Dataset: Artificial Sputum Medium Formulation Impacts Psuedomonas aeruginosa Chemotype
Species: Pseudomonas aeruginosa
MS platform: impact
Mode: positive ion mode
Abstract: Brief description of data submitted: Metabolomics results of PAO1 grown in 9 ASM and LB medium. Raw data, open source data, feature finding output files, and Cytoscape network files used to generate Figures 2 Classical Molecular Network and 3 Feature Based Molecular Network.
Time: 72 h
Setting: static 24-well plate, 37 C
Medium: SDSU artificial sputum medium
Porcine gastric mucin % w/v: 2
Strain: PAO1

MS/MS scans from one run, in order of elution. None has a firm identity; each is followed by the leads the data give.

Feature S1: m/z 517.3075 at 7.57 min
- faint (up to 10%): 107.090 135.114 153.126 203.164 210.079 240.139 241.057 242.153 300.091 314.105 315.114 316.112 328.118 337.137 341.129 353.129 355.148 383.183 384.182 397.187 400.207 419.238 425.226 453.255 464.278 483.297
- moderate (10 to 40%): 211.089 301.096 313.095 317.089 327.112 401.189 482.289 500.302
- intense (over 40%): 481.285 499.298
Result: Precursor loses H2O to 499.298, 2 H2O to 481.285. Formula: undetermined. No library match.

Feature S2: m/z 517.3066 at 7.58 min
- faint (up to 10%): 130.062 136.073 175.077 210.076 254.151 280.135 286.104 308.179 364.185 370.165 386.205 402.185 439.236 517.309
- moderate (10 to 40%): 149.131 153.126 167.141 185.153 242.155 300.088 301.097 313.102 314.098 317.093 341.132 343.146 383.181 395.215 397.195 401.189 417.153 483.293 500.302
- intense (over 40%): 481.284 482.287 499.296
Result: Precursor loses H2O to 499.296, 2 H2O to 481.284. Formula: undetermined. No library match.

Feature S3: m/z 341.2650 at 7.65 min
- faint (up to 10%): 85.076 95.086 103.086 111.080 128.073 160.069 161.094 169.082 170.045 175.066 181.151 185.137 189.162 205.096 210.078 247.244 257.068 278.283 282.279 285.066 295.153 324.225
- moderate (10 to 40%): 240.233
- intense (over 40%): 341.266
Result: By mass alone: 111.080 C7H11O+, 103.086 C4H11N2O+, 95.086 C7H11+, 85.076 C4H9N2+. Formula: undetermined. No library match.

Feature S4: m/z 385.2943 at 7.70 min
- faint (up to 10%): 69.070 [C5H9+] 81.034 [C5H5O+] 82.073 94.074 96.088 97.068 105.071 107.087 109.100 [C8H13+] 111.116 [C8H15+] 115.074 [C6H11O2+] 123.080 [C8H11O+] 127.074 [C7H11O2+] 129.089 133.099 136.120 136.921 149.024 154.129 156.151 162.132 179.140 296.304 297.324 305.163 311.310 347.355
- moderate (10 to 40%): 81.070 [C6H9+] 95.085 [C7H11+] 119.083 138.135 171.137 [C10H19O2+]
- intense (over 40%): 135.116 [C10H15+] 137.132 [C10H17+] 153.126 [C10H17O+] 161.131 [C12H17+]
Result: Ion formula probably C22H41O5+. Confidence 0.72.

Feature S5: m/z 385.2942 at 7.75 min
- faint (up to 10%): 68.057 93.069 [C7H9+] 109.070 111.075 111.117 [C8H15+] 113.057 117.089 [C6H13O2+] 124.120 137.094 163.154 169.086 [C9H13O3+] 171.140 176.066 198.157 252.122 301.095 325.138 329.010
- moderate (10 to 40%): 67.054 [C5H7+] 69.072 81.070 [C6H9+] 95.084 [C7H11+] 97.064 [C6H9O+] 107.086 109.101 [C8H13+] 131.083 133.100 [C10H13+] 138.137 154.127 155.142 [C10H19O+] 162.135 179.140
- intense (over 40%): 135.116 [C10H15+] 137.132 [C10H17+] 153.126 [C10H17O+] 161.134
Result: Ion formula probably C22H41O5+. Confidence 0.72.

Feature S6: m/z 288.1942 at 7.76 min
- faint (up to 10%): 111.117 [C8H15+] 113.060 [C6H9O2+] 131.087 134.069 143.071 143.086 146.061 147.066 162.055 [C9H8NO2+] 176.066 187.056 188.070 [C11H10NO2+] 200.065 210.077 249.196 268.171 269.265 286.180
- moderate (10 to 40%): 175.062 [C10H9NO2+•] 186.054
- intense (over 40%): 288.194 [C18H26NO2+ precursor]
Result: The ion is C18H26NO2+. A better scan would help confirm this. Confidence 0.96.

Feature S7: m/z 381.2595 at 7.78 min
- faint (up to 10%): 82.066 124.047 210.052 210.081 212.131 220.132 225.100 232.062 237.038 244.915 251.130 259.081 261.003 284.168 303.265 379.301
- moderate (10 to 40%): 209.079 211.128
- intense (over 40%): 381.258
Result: Ion formula probably C20H38NaO5+. A better scan would help confirm this.

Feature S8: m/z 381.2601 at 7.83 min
- faint (up to 10%): 81.070 [C6H9+] 83.086 [C6H11+] 91.055 97.064 [C6H9O+] 111.034 130.047 145.097 159.100 [C8H15O3+] 159.116 [C12H15+] 180.099 181.051 208.076 209.074 221.161 279.190 [C15H28NaO3+]
- moderate (10 to 40%): 211.130
- intense (over 40%): 381.261 [C20H38NaO5+ precursor]
Result: Ion formula probably C20H38NaO5+. A better scan would help confirm this. Confidence 0.80.

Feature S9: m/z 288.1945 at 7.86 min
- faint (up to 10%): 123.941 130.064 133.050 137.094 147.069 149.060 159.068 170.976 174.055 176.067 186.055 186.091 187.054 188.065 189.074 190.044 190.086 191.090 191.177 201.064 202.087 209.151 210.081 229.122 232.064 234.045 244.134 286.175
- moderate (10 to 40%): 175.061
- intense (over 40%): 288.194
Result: The ion is C18H26NO2+. A better scan would help confirm this.

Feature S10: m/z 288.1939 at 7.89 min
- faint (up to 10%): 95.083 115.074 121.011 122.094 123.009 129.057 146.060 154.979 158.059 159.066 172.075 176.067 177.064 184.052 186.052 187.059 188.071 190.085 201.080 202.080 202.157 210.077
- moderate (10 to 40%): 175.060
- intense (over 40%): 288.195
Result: The ion is C18H26NO2+.

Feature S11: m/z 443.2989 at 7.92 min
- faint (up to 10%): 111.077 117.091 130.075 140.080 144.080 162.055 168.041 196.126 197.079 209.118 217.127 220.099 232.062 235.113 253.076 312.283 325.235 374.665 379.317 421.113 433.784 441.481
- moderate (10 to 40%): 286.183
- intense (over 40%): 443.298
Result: By mass alone: 144.080 C10H10N+, 117.091 C6H13O2+. Formula: undetermined. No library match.

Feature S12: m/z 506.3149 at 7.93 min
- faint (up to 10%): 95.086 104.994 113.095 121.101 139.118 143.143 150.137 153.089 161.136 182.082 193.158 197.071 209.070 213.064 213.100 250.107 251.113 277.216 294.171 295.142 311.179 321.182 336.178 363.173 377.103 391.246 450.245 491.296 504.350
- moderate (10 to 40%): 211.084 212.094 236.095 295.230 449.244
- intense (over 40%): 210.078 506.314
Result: By mass alone: 143.143 C9H19O+, 121.101 C9H13+, 95.086 C7H11+. Formula: undetermined. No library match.

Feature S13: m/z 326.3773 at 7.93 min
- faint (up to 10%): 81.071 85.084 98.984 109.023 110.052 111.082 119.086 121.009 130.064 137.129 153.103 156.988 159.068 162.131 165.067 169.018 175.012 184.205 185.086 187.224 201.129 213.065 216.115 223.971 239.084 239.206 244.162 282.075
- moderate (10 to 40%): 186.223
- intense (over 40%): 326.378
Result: Ion formula probably C22H48N+.

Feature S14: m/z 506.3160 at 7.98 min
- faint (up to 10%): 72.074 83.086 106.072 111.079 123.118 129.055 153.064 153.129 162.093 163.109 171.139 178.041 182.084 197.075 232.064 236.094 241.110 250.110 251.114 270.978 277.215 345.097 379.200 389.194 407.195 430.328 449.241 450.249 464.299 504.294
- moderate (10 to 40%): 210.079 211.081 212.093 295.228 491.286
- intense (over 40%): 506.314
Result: By mass alone: 129.055 C6H9O3+. Formula: undetermined. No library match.

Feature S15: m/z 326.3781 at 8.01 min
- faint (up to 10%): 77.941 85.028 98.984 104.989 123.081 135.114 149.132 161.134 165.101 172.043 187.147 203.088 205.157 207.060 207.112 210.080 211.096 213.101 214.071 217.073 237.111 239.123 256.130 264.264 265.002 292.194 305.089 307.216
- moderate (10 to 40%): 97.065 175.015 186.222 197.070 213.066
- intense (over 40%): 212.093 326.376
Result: Ion formula probably C22H48N+. A better scan would help confirm this.

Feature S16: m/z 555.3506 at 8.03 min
- faint (up to 10%): 89.058 95.029 136.049 152.146 169.048 [C8H9O4+] 187.057 [C6H12NaO5+] 211.215 212.133 223.085 229.140 [C10H22NaO4+] 232.062 239.159 [C12H24NaO3+] 240.166 244.133 255.111 260.161 261.167 [C13H25O5+] 283.121 291.244 308.124 358.189 363.176 382.968 385.220 386.221 410.296 410.347 411.198 [C19H32NaO8+] 411.300 421.238 535.332 537.342
- moderate (10 to 40%): 211.128 [C10H20NaO3+] 357.189 409.292
- intense (over 40%): 555.350 [C28H52NaO9+ precursor]
Result: [M+Na]+ of C28H52O9; a weak lead is CCCCCCCCCC(CC(=O)O)OC(=O)CC(CCCCCCC)OC1OC(C)C(O)C(O)C1O or something close to it. Confidence 0.52.
Chance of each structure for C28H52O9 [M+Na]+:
  CCCCCCCCCC(CC(=O)O)OC(=O)CC(CCCCCCC)OC1OC(C)C(O)C(O)C1O, p=40%
  CCCCCCCCCC(CC(=O)OC(CCCCCCC)CC(=O)O)OC1OC(C)C(O)C(O)C1O, p=15%
  none of these, p=45%
